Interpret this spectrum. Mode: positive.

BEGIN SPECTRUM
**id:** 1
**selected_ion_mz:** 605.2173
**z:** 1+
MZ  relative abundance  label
70.063  9
87.064  49
95.063  5
102.052  33
137.024  100  C7H5O3+
154.051  17  C7H8NO3+
175.115  30
248.105  6
276.078  55
277.046  21
287.176  17
293.127  29
310.111  10
310.142  6
311.116  35
314.041  11
316.159  25
333.191  99
333.867  13
361.133  44
410.158  28
451.189  28
469.280  24
605.220  56  C26H33N6O11+ precursor
END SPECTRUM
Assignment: [M+H]+ of C26H32N6O11; a weak lead is Mirubactin, NC(N)=NCCCC(NC(=O)c1cccc(O)c1O)C(=O)NC(CCCN(C=O)OC(=O)c1cccc(O)c1O)C(=O)O or something close to it. (p = 0.53). Retention time: 14.2 min.
Possible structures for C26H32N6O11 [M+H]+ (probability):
- Mirubactin, NC(N)=NCCCC(NC(=O)c1cccc(O)c1O)C(=O)NC(CCCN(C=O)OC(=O)c1cccc(O)c1O)C(=O)O (0.38)
- none of these (0.62)

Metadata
Species: Streptomyces sp.
Mass spectrometer: 6530A Q-TOF LC/MS
Title: Mexican Actinobacterial Isolates
MassIVE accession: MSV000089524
